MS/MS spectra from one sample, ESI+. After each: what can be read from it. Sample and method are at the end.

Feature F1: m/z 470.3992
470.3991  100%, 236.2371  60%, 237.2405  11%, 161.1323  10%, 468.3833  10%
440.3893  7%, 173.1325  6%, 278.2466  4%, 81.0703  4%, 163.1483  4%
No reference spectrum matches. Ranked ion formulas (unconfirmed): C31H52NO2+ (81% of fragment height). The first would be C31H51NO2 as [M+H]+. If C31H52NO2+: assigned ions: 440.3893 C30H50NO+, 236.2371 C16H30N+, 173.1325 C13H17+, 163.1483 C12H19+, 161.1323 C12H17+, 81.0703 C6H9+. Losses from the precursor: CH2O to 440.3893. RT 19.2 min.

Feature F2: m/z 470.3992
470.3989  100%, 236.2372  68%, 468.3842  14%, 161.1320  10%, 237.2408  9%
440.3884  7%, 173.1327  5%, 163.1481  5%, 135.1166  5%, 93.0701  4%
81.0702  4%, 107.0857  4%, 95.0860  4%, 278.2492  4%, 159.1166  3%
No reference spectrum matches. Ranked ion formulas (unconfirmed): C31H52NO2+ (87% of fragment height). The first would be C31H51NO2 as [M+H]+. If C31H52NO2+: fragments: 440.3884 C30H50NO+, 236.2372 C16H30N+, 173.1327 C13H17+, 163.1481 C12H19+, 161.1320 C12H17+, 159.1166 C12H15+, 107.0857 C8H11+, 95.0860 C7H11+, 93.0701 C7H9+, 81.0702 C6H9+. Losses from the precursor: CH2O to 440.3884. RT 19.2 min.

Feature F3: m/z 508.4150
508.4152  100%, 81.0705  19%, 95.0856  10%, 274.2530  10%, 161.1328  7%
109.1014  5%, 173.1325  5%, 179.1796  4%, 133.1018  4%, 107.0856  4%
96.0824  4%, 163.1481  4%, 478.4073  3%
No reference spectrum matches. Ranked ion formulas (unconfirmed): C34H54NO2+ (80% of fragment height). If C34H54NO2+: fragment formulas: 274.2530 C19H32N+, 179.1796 C13H23+, 173.1325 C13H17+, 163.1481 C12H19+, 161.1328 C12H17+, 133.1018 C10H13+, 109.1014 C8H13+, 107.0856 C8H11+, 95.0856 C7H11+, 81.0705 C6H9+. RT 19.2 min.

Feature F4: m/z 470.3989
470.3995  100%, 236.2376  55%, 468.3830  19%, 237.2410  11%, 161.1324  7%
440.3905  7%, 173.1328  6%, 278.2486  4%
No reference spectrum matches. Ranked ion formulas (unconfirmed): C31H52NO2+ (76% of fragment height). The first would be C31H51NO2 as [M+H]+. If C31H52NO2+: assigned ions: 278.2486 C18H32NO+, 236.2376 C16H30N+, 173.1328 C13H17+, 161.1324 C12H17+. Losses from the precursor: CH2O to 440.3905. RT 19.2 min.

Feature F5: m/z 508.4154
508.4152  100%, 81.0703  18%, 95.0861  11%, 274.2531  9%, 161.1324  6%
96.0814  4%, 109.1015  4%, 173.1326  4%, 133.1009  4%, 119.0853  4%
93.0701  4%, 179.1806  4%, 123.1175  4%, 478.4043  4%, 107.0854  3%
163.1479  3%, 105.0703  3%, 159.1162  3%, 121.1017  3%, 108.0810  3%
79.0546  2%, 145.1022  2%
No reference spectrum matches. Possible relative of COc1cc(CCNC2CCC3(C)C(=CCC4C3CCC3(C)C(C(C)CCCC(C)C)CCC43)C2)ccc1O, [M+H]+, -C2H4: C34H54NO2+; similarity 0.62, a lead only. Ranked ion formulas (unconfirmed): C34H54NO2+ (91% of fragment height). Losses from the precursor: CH2O to 478.4043. Low-mass fragments fit 173.1326 C13H17+, 163.1479 C12H19+, 161.1324 C12H17+, 159.1162 C12H15+, 133.1009 C10H13+, 119.0853 C9H11+, 109.1015 C8H13+, 108.0810 C7H10N+, 107.0854 C8H11+, 105.0703 C8H9+, 96.0814 C6H10N+, 95.0861 C7H11+, 93.0701 C7H9+, 81.0703 C6H9+, 79.0546 C6H7+. RT 19.2 min.

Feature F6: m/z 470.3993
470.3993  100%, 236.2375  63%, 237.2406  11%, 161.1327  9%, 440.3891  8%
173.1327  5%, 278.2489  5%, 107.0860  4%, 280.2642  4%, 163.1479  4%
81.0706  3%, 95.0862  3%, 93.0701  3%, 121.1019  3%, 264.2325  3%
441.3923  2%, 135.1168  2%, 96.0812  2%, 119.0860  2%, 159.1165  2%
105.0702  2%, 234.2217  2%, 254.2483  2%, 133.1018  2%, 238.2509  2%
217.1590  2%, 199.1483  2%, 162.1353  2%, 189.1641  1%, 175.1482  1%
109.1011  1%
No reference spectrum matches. Ranked ion formulas (unconfirmed): C31H52NO2+ (77% of fragment height). The first would be C31H51NO2 as [M+H]+. If C31H52NO2+: assigned ions: 440.3891 C30H50NO+, 280.2642 C18H34NO+, 278.2489 C18H32NO+, 264.2325 C17H30NO+, 236.2375 C16H30N+, 173.1327 C13H17+, 163.1479 C12H19+, 161.1327 C12H17+, 107.0860 C8H11+, 95.0862 C7H11+, 93.0701 C7H9+, 81.0706 C6H9+. Losses from the precursor: CH2O to 440.3891. RT 19.3 min.

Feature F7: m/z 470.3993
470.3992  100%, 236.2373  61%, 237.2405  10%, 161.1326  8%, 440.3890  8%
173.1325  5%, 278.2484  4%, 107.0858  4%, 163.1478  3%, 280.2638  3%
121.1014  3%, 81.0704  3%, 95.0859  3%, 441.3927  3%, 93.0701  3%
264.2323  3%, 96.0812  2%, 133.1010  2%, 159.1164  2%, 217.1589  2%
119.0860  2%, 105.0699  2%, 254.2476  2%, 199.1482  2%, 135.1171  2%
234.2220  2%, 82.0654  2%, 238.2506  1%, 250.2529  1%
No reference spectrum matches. Ranked ion formulas (unconfirmed): C31H52NO2+ (89% of fragment height). The first would be C31H51NO2 as [M+H]+. If C31H52NO2+: fragment formulas: 440.3890 C30H50NO+, 280.2638 C18H34NO+, 278.2484 C18H32NO+, 264.2323 C17H30NO+, 236.2373 C16H30N+, 173.1325 C13H17+, 163.1478 C12H19+, 161.1326 C12H17+, 107.0858 C8H11+, 95.0859 C7H11+, 93.0701 C7H9+, 81.0704 C6H9+. Losses from the precursor: CH2O to 440.3890. RT 19.3 min.

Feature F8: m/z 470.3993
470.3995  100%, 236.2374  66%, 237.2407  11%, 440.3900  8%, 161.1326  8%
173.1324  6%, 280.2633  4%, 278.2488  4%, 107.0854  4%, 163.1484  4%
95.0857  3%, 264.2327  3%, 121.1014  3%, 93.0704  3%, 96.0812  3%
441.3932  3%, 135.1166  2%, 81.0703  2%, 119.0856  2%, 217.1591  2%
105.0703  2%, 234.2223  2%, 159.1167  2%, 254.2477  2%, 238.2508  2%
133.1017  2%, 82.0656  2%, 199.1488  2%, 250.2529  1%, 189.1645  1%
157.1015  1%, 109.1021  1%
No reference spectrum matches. Ranked ion formulas (unconfirmed): C31H52NO2+ (89% of fragment height). The first would be C31H51NO2 as [M+H]+. If C31H52NO2+: peaks explained: 440.3900 C30H50NO+, 280.2633 C18H34NO+, 278.2488 C18H32NO+, 264.2327 C17H30NO+, 236.2374 C16H30N+, 173.1324 C13H17+, 163.1484 C12H19+, 161.1326 C12H17+, 107.0854 C8H11+, 96.0812 C6H10N+, 95.0857 C7H11+, 93.0704 C7H9+. Losses from the precursor: CH2O to 440.3900. RT 19.3 min.

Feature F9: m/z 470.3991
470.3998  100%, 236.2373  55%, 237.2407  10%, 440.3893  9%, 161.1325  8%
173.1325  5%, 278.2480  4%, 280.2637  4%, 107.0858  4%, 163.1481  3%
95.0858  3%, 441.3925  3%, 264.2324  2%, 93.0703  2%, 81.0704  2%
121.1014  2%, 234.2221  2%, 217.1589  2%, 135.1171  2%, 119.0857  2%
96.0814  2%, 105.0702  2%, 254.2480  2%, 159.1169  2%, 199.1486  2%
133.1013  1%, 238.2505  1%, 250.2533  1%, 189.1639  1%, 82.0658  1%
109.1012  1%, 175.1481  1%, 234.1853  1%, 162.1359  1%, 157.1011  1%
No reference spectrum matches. Ranked ion formulas (unconfirmed): C31H52NO2+ (89% of fragment height). The first would be C31H51NO2 as [M+H]+. If C31H52NO2+: fragment formulas: 440.3893 C30H50NO+, 280.2637 C18H34NO+, 278.2480 C18H32NO+, 264.2324 C17H30NO+, 236.2373 C16H30N+, 173.1325 C13H17+, 163.1481 C12H19+, 161.1325 C12H17+, 107.0858 C8H11+, 95.0858 C7H11+, 93.0703 C7H9+, 81.0704 C6H9+. Losses from the precursor: CH2O to 440.3893. RT 19.4 min.

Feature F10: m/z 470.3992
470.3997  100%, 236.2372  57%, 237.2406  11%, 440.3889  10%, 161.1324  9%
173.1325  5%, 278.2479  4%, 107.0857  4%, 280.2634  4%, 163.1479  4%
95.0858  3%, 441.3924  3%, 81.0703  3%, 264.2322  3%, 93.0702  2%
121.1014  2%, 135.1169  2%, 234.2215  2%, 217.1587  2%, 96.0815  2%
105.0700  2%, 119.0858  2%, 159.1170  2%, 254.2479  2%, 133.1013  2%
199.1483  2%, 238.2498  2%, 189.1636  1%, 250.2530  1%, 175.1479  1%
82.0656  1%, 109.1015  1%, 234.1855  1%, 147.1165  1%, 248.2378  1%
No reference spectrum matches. Ranked ion formulas (unconfirmed): C31H52NO2+ (85% of fragment height). The first would be C31H51NO2 as [M+H]+. If C31H52NO2+: peaks explained: 440.3889 C30H50NO+, 280.2634 C18H34NO+, 278.2479 C18H32NO+, 264.2322 C17H30NO+, 236.2372 C16H30N+, 173.1325 C13H17+, 163.1479 C12H19+, 161.1324 C12H17+, 107.0857 C8H11+, 95.0858 C7H11+, 93.0702 C7H9+, 81.0703 C6H9+. Losses from the precursor: CH2O to 440.3889. RT 19.4 min.

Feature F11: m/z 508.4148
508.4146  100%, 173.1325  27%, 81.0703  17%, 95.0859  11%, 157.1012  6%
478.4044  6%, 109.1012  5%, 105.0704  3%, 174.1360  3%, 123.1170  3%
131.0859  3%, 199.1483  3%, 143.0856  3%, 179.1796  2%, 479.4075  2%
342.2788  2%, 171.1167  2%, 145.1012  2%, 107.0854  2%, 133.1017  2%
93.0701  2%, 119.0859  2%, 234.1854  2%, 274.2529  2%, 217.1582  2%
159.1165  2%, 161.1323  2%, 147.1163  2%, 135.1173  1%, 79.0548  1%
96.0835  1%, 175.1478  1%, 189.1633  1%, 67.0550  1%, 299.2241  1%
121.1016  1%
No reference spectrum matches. Ranked ion formulas (unconfirmed): C34H54NO2+ (92% of fragment height). If C34H54NO2+: fragment formulas: 478.4044 C33H52NO+, 342.2788 C23H36NO+, 274.2529 C19H32N+, 234.1854 C15H24NO+, 217.1582 C15H21O+, 199.1483 C15H19+, 189.1633 C14H21+, 179.1796 C13H23+, 175.1478 C13H19+, 173.1325 C13H17+, 171.1167 C13H15+, 161.1323 C12H17+, 159.1165 C12H15+, 157.1012 C12H13+, 147.1163 C11H15+, 145.1012 C11H13+, 143.0856 C11H11+, 133.1017 C10H13+, 131.0859 C10H11+, 123.1170 C9H15+, 119.0859 C9H11+, 109.1012 C8H13+, 107.0854 C8H11+, 105.0704 C8H9+, 95.0859 C7H11+, 93.0701 C7H9+, 81.0703 C6H9+, 79.0548 C6H7+, 67.0550 C5H7+. Losses from the precursor: CH2O to 478.4044. RT 19.6 min.

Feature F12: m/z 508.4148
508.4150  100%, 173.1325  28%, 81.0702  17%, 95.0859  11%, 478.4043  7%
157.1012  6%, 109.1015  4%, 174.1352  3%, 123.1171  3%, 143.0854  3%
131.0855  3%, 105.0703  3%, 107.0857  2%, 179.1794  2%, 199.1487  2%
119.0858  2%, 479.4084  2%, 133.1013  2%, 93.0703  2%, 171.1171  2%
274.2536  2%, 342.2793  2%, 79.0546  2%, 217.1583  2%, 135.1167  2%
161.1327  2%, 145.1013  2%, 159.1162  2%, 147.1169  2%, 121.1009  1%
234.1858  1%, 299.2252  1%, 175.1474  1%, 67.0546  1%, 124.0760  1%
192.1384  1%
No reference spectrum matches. Ranked ion formulas (unconfirmed): C34H54NO2+ (92% of fragment height). If C34H54NO2+: assigned ions: 478.4043 C33H52NO+, 342.2793 C23H36NO+, 274.2536 C19H32N+, 234.1858 C15H24NO+, 217.1583 C15H21O+, 199.1487 C15H19+, 192.1384 C12H18NO+, 179.1794 C13H23+, 175.1474 C13H19+, 173.1325 C13H17+, 171.1171 C13H15+, 161.1327 C12H17+, 159.1162 C12H15+, 157.1012 C12H13+, 147.1169 C11H15+, 145.1013 C11H13+, 143.0854 C11H11+, 133.1013 C10H13+, 131.0855 C10H11+, 124.0760 C7H10NO+, 123.1171 C9H15+, 119.0858 C9H11+, 109.1015 C8H13+, 107.0857 C8H11+, 105.0703 C8H9+, 95.0859 C7H11+, 93.0703 C7H9+, 81.0702 C6H9+, 79.0546 C6H7+, 67.0546 C5H7+. Losses from the precursor: CH2O to 478.4043. RT 19.7 min.

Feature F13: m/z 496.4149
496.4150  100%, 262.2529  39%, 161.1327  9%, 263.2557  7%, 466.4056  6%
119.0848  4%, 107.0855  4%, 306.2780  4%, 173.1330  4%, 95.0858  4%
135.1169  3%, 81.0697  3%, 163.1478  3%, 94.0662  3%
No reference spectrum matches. Ranked ion formulas (unconfirmed): C33H54NO2+ (86% of fragment height). If C33H54NO2+: peaks explained: 466.4056 C32H52NO+, 306.2780 C20H36NO+, 262.2529 C18H32N+, 173.1330 C13H17+, 163.1478 C12H19+, 161.1327 C12H17+, 119.0848 C9H11+, 107.0855 C8H11+, 95.0858 C7H11+, 81.0697 C6H9+. Losses from the precursor: CH2O to 466.4056. RT 19.7 min.

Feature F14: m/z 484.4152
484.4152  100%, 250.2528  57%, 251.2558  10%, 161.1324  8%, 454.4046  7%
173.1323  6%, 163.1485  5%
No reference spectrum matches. Ranked ion formulas (unconfirmed): C32H54NO2+ (85% of fragment height). The first would be C32H53NO2 as [M+H]+. If C32H54NO2+: fragment formulas: 454.4046 C31H52NO+, 250.2528 C17H32N+, 173.1323 C13H17+, 163.1485 C12H19+, 161.1324 C12H17+. Losses from the precursor: CH2O to 454.4046. RT 19.9 min.

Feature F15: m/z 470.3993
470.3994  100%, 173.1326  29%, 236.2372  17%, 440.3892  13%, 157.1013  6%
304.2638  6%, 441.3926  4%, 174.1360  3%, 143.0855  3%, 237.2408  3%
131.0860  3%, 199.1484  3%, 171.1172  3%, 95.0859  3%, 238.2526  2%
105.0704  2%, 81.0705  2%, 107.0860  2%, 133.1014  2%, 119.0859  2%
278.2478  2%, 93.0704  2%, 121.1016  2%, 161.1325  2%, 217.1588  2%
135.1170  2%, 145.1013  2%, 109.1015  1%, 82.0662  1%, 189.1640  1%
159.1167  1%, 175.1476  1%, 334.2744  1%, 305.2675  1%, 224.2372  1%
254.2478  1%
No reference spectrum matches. Ranked ion formulas (unconfirmed): C31H52NO2+ (83% of fragment height). The first would be C31H51NO2 as [M+H]+. If C31H52NO2+: fragments: 440.3892 C30H50NO+, 334.2744 C21H36NO2+, 304.2638 C20H34NO+, 278.2478 C18H32NO+, 238.2526 C16H32N+, 236.2372 C16H30N+, 217.1588 C15H21O+, 199.1484 C15H19+, 189.1640 C14H21+, 175.1476 C13H19+, 173.1326 C13H17+, 171.1172 C13H15+, 161.1325 C12H17+, 159.1167 C12H15+, 157.1013 C12H13+, 145.1013 C11H13+, 143.0855 C11H11+, 133.1014 C10H13+, 131.0860 C10H11+, 119.0859 C9H11+, 109.1015 C8H13+, 107.0860 C8H11+, 105.0704 C8H9+, 95.0859 C7H11+, 93.0704 C7H9+, 81.0705 C6H9+. Losses from the precursor: CH2O to 440.3892. RT 19.9 min.

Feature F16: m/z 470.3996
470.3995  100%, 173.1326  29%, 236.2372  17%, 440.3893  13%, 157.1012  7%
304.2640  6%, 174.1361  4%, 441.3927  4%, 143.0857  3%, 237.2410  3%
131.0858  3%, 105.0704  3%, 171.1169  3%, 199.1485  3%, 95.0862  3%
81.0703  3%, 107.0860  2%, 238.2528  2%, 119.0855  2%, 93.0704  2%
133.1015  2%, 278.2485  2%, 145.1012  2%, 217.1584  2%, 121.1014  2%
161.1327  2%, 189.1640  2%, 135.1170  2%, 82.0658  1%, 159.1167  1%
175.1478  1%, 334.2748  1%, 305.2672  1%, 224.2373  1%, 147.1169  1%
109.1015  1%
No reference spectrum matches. Ranked ion formulas (unconfirmed): C31H52NO2+ (83% of fragment height). The first would be C31H51NO2 as [M+H]+. If C31H52NO2+: fragments: 440.3893 C30H50NO+, 334.2748 C21H36NO2+, 304.2640 C20H34NO+, 278.2485 C18H32NO+, 238.2528 C16H32N+, 236.2372 C16H30N+, 217.1584 C15H21O+, 199.1485 C15H19+, 189.1640 C14H21+, 175.1478 C13H19+, 173.1326 C13H17+, 171.1169 C13H15+, 161.1327 C12H17+, 159.1167 C12H15+, 157.1012 C12H13+, 145.1012 C11H13+, 143.0857 C11H11+, 133.1015 C10H13+, 131.0858 C10H11+, 119.0855 C9H11+, 107.0860 C8H11+, 105.0704 C8H9+, 95.0862 C7H11+, 93.0704 C7H9+, 82.0658 C5H8N+, 81.0703 C6H9+. Losses from the precursor: CH2O to 440.3893. RT 19.9 min.

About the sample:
Sample origin: Dysidea (sponge)
Sample metadata: extract: dichloromethane-methanol (1:1); method: C18 reversed phase, positive ESI, Bruker ImpactII Qq-TOF; setting: Solomon Islands; material: frozen sponge tissue
Data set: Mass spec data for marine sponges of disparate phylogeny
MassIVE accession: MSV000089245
